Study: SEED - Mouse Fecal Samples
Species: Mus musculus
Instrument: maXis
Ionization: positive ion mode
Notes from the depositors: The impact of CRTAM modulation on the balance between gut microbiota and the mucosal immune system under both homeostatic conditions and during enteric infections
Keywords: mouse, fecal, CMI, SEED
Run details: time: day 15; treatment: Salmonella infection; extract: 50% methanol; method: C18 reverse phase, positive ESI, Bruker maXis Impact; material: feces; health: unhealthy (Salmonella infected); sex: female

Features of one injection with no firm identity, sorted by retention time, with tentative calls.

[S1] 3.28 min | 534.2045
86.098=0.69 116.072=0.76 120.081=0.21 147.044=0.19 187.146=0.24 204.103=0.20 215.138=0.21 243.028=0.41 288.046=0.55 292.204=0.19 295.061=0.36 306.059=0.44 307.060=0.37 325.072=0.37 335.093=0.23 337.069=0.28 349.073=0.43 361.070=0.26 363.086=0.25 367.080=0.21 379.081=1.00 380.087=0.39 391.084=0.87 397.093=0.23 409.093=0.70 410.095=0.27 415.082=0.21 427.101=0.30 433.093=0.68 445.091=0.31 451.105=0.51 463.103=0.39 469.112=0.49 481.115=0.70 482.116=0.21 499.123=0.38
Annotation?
Fragments with one fitting formula: 120.081 C8H10N+, 116.072 C5H10NO2+. Commonly read as 120.081 (phenylalanine immonium), though other structures fit.

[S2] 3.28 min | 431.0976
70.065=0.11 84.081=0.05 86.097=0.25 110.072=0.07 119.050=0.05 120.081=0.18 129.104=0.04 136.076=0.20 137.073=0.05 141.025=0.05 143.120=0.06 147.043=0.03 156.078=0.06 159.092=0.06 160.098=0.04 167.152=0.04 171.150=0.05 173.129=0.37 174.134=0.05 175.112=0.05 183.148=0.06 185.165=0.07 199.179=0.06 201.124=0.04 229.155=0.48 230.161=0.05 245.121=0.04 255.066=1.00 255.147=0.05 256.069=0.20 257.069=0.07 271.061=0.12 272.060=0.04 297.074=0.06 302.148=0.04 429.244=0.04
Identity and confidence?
Precursor loses C6H8O6 to 255.066. Fragments with one fitting formula: 171.150 C9H19N2O+, 159.092 C10H11N2+, 120.081 C8H10N+, 110.072 C5H8N3+, 86.097 C5H12N+, 70.065 C4H8N+. Commonly read as 120.081 (phenylalanine immonium), 86.097 (leucine or isoleucine immonium), though other structures fit.

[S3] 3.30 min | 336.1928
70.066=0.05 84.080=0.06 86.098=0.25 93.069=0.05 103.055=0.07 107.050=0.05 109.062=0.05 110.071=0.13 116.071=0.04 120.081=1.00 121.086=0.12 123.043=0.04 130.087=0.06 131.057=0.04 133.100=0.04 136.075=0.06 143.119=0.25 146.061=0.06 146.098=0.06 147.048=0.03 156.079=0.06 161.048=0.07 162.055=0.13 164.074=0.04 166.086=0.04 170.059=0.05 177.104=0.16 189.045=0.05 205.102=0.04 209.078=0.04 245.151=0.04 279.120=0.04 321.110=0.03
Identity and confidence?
Likely formula C17H25N3O4 ([M+H]+, ion C17H26N3O4+).
Peak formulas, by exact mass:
70.066 = C4H8N+
86.098 = C5H12N+
103.055 = C8H7+
107.050 = C7H7O+
116.071 = C5H10NO2+
120.081 = C8H10N+
130.087 = C6H12NO2+
136.075 = C8H10NO+
143.119 = C7H15N2O+
146.061 = C9H8NO+
162.055 = C9H8NO2+
177.104 = C10H13N2O+
205.102 = C16H13+
Possible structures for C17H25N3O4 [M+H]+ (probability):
Gly-Leu-Phe, CC(C)CC(NC(=O)CN)C(=O)NC(Cc1ccccc1)C(=O)O, p=15%
Phe-Gly-Ile, CCC(C)C(NC(=O)CNC(=O)C(N)Cc1ccccc1)C(=O)O, p=9%
Leu-Gly-Phe, CC(C)CC(N)C(=O)NCC(=O)NC(Cc1ccccc1)C(=O)O, p=9%
Phe-Gly-Leu, CC(C)CC(NC(=O)CNC(=O)C(N)Cc1ccccc1)C(=O)O, p=5%
Gly-Phe-Ile, CCC(C)C(NC(=O)C(Cc1ccccc1)NC(=O)CN)C(=O)O, p=5%
other, p=57%

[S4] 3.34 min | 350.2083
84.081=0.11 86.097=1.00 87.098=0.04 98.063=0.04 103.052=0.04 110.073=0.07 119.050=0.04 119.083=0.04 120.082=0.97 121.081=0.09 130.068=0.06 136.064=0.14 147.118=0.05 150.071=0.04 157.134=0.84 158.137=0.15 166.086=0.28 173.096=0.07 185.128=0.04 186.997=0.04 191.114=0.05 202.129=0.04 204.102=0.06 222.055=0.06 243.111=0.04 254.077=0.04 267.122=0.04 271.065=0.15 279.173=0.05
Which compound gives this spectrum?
Tentatively Ile-Ala-Phe, CCC(C)C(N)C(=O)NC(C)C(=O)NC(Cc1ccccc1)C(=O)O or a related isomer (C18H27N3O4, [M+H]+).
Peak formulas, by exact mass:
84.081 = C5H10N+
86.097 = C5H12N+
120.082 = C8H10N+
136.064 = C7H8N2O+•
147.118 = C11H15+
157.134 = C8H17N2O+
166.086 = C9H12NO2+
204.102 = C12H14NO2+
Possible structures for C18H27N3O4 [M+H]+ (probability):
Ile-Ala-Phe, CCC(C)C(N)C(=O)NC(C)C(=O)NC(Cc1ccccc1)C(=O)O, p=68%
Leu-Ala-Phe, CC(C)CC(N)C(=O)NC(C)C(=O)NC(Cc1ccccc1)C(=O)O, p=6%
other, p=26%

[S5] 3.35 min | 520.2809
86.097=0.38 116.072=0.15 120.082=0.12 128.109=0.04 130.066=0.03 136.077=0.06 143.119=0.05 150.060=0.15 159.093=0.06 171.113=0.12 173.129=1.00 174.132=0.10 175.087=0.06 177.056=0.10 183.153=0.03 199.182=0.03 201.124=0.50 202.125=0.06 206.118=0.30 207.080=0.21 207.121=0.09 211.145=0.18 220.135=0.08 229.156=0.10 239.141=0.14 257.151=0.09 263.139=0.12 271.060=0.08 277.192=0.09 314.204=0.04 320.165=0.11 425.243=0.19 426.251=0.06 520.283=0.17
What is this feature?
Tentative formulas, best first: C30H38N3O5+, score 0.17. Fragments with one fitting formula: 173.129 C8H17N2O2+, 136.077 C8H10NO+, 120.082 C8H10N+, 116.072 C5H10NO2+, 86.097 C5H12N+. Commonly read as 86.097 (leucine or isoleucine immonium), though other structures fit.

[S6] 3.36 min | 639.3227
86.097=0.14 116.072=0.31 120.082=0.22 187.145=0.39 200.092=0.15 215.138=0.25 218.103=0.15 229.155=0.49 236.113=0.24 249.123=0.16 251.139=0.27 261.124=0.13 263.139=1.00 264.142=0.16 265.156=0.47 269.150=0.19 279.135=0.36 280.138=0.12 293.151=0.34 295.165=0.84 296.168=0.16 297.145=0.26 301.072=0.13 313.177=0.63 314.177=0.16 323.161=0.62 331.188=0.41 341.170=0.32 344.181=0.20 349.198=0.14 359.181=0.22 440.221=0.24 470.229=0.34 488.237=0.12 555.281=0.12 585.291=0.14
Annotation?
Ion formula probably C30H47N4O11+.
Peak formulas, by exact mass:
86.097 = C5H12N+
116.072 = C5H10NO2+
120.082 = C8H10N+
187.145 = C9H19N2O2+
200.092 = C9H14NO4+
218.103 = C9H16NO5+
229.155 = C11H21N2O3+
236.113 = C9H18NO6+
249.123 = C13H17N2O3+
251.139 = C13H19N2O3+
261.124 = C14H17N2O3+
263.139 = C14H19N2O3+
265.156 = C14H21N2O3+
269.150 = C13H21N2O4+
279.135 = C14H19N2O4+
293.151 = C15H21N2O4+
295.165 = C15H23N2O4+
297.145 = C14H21N2O5+
313.177 = C15H25N2O5+
314.177 = C19H24NO3+
323.161 = C16H23N2O5+
331.188 = C15H27N2O6+
344.181 = C15H26N3O6+
440.221 = C26H32O6+•
470.229 = C22H34N2O9+•
488.237 = C22H36N2O10+•
585.291 = C27H43N3O11+•
Possible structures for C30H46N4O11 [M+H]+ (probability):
CC(C)CC(NC(=O)C(NCC(=O)C(O)C(O)C(O)CO)C(C)O)C(=O)NC(Cc1ccccc1)C(=O)N1CCCC1C(=O)O (in silico), p=14%
other, p=86%

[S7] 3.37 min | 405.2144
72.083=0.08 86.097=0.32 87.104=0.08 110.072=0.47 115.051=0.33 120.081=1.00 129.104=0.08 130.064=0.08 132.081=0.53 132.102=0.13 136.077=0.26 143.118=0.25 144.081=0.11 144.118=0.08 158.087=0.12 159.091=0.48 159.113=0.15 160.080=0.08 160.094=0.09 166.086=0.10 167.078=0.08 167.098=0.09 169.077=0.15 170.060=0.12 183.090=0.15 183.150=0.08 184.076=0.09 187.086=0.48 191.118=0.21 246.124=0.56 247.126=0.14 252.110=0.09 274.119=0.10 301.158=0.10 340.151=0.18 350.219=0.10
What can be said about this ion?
Tentatively CCC(C)C(NC(=O)C(Cc1c[nH]c2ccccc12)NC(=O)C(N)CO)C(=O)O or a related isomer (C20H28N4O5, [M+H]+).
Peak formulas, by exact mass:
86.097 = C5H12N+
110.072 = C5H8N3+
115.051 = C4H7N2O2+
120.081 = C8H10N+
129.104 = C6H13N2O+
132.081 = C9H10N+
132.102 = C6H14NO2+
136.077 = C8H10NO+
143.118 = C7H15N2O+
144.081 = C10H10N+
159.113 = C7H15N2O2+
169.077 = C11H9N2+
170.060 = C11H8NO+
183.090 = C9H13NO3+•
183.150 = C10H19N2O+
184.076 = C12H10NO+
187.086 = C11H11N2O+
191.118 = C11H15N2O+
246.124 = C13H16N3O2+
274.119 = C14H16N3O3+
Possible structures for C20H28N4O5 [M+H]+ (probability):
CCC(C)C(NC(=O)C(Cc1c[nH]c2ccccc12)NC(=O)C(N)CO)C(=O)O, p=17%
CC(C)CC(NC(=O)C(Cc1c[nH]c2ccccc12)NC(=O)C(N)CO)C(=O)O, p=10%
other, p=73%

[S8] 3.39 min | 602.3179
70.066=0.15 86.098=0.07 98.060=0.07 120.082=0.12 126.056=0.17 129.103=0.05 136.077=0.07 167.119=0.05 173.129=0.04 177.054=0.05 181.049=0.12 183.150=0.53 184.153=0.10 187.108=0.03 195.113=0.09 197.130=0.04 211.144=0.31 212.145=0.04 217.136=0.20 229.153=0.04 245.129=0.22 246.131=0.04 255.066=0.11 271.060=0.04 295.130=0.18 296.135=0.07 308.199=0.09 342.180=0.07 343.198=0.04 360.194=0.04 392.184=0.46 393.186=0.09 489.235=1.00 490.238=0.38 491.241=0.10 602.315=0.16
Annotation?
Likely formula C30H43N5O8 ([M+H]+, ion C30H44N5O8+).
Peak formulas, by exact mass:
70.066 = C4H8N+
98.060 = C5H8NO+
126.056 = C6H8NO2+
129.103 = C6H13N2O+
167.119 = C9H15N2O+
177.054 = C10H9O3+
181.049 = C7H7N3O3+•
183.150 = C10H19N2O+
195.113 = C10H15N2O2+
197.130 = C10H17N2O2+
211.144 = C11H19N2O2+
245.129 = C14H17N2O2+
255.066 = C15H11O4+
271.060 = C15H11O5+
295.130 = C14H19N2O5+
308.199 = C16H26N3O3+
392.184 = C19H26N3O6+
489.235 = C24H33N4O7+
602.315 = C30H44N5O8+ (precursor)
Possible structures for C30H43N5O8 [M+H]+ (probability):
CCC(C)C(N)C(=O)N1CCCC1C(=O)N1CCCC1C(=O)NC(Cc1ccccc1)C(=O)NC(CCC(=O)O)C(=O)O (in silico), p=8%
CC(C)CC(N)C(=O)N1CCCC1C(=O)N1CCCC1C(=O)NC(Cc1ccccc1)C(=O)NC(CCC(=O)O)C(=O)O (in silico), p=5%
other, p=87%

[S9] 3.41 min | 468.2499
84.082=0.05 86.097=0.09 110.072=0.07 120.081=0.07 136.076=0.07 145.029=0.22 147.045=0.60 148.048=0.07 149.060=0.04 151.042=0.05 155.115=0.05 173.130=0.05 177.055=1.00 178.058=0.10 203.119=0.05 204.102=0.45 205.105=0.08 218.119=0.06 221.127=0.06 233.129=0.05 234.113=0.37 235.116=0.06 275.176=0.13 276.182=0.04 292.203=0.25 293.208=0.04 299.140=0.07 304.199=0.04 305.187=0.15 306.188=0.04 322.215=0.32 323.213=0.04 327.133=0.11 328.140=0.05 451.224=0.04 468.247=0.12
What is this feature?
Tentatively COc1cc(C=CC(=O)NCCCCNCCCNC(=O)C=Cc2ccc(O)cc2)ccc1O or a related isomer (C26H33N3O5, [M+H]+).
Peak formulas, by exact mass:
84.082 = C5H10N+
86.097 = C5H12N+
110.072 = C5H8N3+
120.081 = C8H10N+
136.076 = C8H10NO+
145.029 = C9H5O2+
147.045 = C9H7O2+
149.060 = C9H9O2+
173.130 = C8H17N2O2+
177.055 = C10H9O3+
203.119 = C12H15N2O+
204.102 = C12H14NO2+
218.119 = C13H16NO2+
233.129 = C13H17N2O2+
234.113 = C13H16NO3+
275.176 = C16H23N2O2+
292.203 = C16H26N3O2+
299.140 = C17H19N2O3+
305.187 = C17H25N2O3+
322.215 = C17H28N3O3+
323.213 = C21H27N2O+
327.133 = C18H19N2O4+
451.224 = C26H31N2O5+ loss of NH3
468.247 = C26H34N3O5+ (precursor)
Possible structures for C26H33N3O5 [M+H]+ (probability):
COc1cc(C=CC(=O)N(CCCCN)CCCNC(=O)C=Cc2ccc(O)cc2)ccc1O, p=8%
COc1cc(C=CC(=O)NCCCNCCCCNC(=O)C=Cc2ccc(O)cc2)ccc1O, p=6%
COc1cc(C=CC(=O)NCCCCNCCCNC(=O)C=Cc2ccc(O)cc2)ccc1O, p=6%
COc1cc(C=CC(=O)NCCCN(CCCCN)C(=O)C=Cc2ccc(O)cc2)ccc1O, p=3%
other, p=77%

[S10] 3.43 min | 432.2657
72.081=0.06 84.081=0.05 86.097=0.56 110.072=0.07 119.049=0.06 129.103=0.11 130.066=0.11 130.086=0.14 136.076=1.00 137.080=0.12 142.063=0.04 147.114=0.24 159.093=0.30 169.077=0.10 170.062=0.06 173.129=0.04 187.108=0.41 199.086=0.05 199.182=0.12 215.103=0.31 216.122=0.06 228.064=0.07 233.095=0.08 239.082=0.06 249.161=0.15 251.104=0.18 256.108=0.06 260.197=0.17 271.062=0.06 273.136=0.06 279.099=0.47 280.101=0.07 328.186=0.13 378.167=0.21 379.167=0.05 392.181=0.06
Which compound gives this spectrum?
Fragments with one fitting formula: 147.114 C6H15N2O2+, 136.076 C8H10NO+, 130.066 C9H8N+, 129.103 C6H13N2O+, 86.097 C5H12N+, 72.081 C4H10N+. Commonly read as 136.076 (tyrosine immonium), 86.097 (leucine or isoleucine immonium), though other structures fit.

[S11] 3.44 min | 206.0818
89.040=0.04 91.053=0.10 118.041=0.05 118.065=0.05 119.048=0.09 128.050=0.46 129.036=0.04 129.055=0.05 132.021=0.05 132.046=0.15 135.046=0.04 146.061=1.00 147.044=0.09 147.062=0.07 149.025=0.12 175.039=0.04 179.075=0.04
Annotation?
Tentatively Methyl oxindole-3-acetate, COC(=O)CC1C(=O)Nc2ccccc21 (C11H11NO3, [M+H]+). Class: Indoles and derivatives.
Peak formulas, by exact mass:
118.065 = C8H8N+ loss of C3H4O3
128.050 = C9H6N+ loss of C2H6O3
132.046 = C8H6NO+ loss of C3H6O2
146.061 = C9H8NO+ loss of C2H4O2
149.025 = C8H5O3+ loss of C3H7N
175.039 = C10H7O3+ loss of CH5N
Possible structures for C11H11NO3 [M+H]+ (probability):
Methyl oxindole-3-acetate, COC(=O)CC1C(=O)Nc2ccccc21, p=66%
2-(4-oxo-2,3-dihydro-1H-quinolin-2-yl)acetic acid, O=C(O)CC1CC(=O)c2ccccc2N1, p=4%
other, p=30%

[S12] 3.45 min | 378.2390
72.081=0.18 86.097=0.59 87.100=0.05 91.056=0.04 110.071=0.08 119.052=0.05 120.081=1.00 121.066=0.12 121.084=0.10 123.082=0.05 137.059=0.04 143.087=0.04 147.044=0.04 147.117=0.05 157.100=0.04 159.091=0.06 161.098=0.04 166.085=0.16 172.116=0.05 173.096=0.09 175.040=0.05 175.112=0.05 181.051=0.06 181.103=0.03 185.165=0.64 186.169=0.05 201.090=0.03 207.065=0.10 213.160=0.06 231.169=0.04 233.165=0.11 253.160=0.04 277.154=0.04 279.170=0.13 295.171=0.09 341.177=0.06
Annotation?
Tentatively Val-Ile-Phe, CCC(C)C(NC(=O)C(N)C(C)C)C(=O)NC(Cc1ccccc1)C(=O)O or a related isomer (C20H31N3O4, [M+H]+).
Peak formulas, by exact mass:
72.081 = C4H10N+
86.097 = C5H12N+
120.081 = C8H10N+
147.044 = C9H7O2+
147.117 = C11H15+
175.040 = C10H7O3+
175.112 = C12H15O+
181.051 = C9H9O4+
185.165 = C10H21N2O+
207.065 = C11H11O4+
213.160 = C11H21N2O2+
233.165 = C14H21N2O+
253.160 = C18H21O+
Possible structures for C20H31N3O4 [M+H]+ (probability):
Val-Leu-Phe, CC(C)CC(NC(=O)C(N)C(C)C)C(=O)NC(Cc1ccccc1)C(=O)O, p=19%
Val-Ile-Phe, CCC(C)C(NC(=O)C(N)C(C)C)C(=O)NC(Cc1ccccc1)C(=O)O, p=8%
other, p=73%

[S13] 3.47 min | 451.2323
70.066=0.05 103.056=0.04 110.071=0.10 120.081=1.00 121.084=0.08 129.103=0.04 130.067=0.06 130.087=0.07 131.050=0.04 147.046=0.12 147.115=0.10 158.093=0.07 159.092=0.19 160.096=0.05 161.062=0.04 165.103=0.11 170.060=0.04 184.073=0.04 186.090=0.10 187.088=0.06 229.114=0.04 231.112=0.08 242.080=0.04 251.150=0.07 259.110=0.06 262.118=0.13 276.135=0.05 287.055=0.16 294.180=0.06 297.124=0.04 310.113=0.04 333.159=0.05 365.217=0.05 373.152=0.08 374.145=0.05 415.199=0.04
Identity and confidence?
Fragments with one fitting formula: 165.103 C9H13N2O+, 159.092 C10H11N2+, 130.087 C6H12NO2+, 120.081 C8H10N+, 70.066 C4H8N+. Commonly read as 159.092 (tryptophan immonium), 120.081 (phenylalanine immonium), though other structures fit.

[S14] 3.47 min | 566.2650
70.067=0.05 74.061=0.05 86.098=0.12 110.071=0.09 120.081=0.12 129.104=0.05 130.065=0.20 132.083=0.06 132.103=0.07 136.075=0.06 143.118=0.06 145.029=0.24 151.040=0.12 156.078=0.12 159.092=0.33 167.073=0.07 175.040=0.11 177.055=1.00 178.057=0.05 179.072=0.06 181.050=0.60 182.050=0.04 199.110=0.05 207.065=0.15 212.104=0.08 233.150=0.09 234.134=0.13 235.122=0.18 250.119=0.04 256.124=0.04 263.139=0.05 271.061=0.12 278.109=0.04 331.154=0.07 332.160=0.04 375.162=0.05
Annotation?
Fragments with one fitting formula: 159.092 C10H11N2+, 132.103 C6H14NO2+, 130.065 C9H8N+, 120.081 C8H10N+, 86.098 C5H12N+. Commonly read as 159.092 (tryptophan immonium), 130.065 (indole methylene), though other structures fit.

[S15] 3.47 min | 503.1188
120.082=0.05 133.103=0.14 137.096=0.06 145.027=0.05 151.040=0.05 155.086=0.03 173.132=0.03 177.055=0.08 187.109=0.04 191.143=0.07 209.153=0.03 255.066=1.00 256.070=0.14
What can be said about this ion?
[M+H]+ of C24H22O12; probably Malonyldaidzin, O=C(O)CC(=O)OCC1OC(Oc2ccc3c(=O)c(-c4ccc(O)cc4)coc3c2)C(O)C(O)C1O or a near isomer.
Peak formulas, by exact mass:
137.096 = C9H13O+
151.040 = C8H7O3+
177.055 = C10H9O3+
255.066 = C15H11O4+
Possible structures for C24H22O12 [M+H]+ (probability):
Malonyldaidzin, O=C(O)CC(=O)OCC1OC(Oc2ccc3c(=O)c(-c4ccc(O)cc4)coc3c2)C(O)C(O)C1O, p=11%
other, p=89%

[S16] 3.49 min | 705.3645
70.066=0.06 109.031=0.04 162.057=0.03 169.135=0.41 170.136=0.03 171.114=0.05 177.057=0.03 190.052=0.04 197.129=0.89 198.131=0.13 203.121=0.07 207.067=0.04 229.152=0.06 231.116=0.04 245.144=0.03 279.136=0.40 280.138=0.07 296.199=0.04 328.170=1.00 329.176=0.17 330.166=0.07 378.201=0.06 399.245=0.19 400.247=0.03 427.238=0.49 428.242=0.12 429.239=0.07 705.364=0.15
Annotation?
Likely formula C34H52N6O8S ([M+H]+, ion C34H53N6O8S+).
Peak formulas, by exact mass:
70.066 = C4H8N+
169.135 = C9H17N2O+
171.114 = C8H15N2O2+
197.129 = C10H17N2O2+
203.121 = C9H19N2OS+
705.364 = C34H53N6O8S+ (precursor)
Possible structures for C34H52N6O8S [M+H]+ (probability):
CSCCC(NC(=O)C(NC(=O)C1CCCN1)C(C)C)C(=O)NC(C(=O)N1CCCC1C(=O)NC(Cc1ccc(O)cc1)C(=O)O)C(C)C (in silico), p=11%
other, p=89%
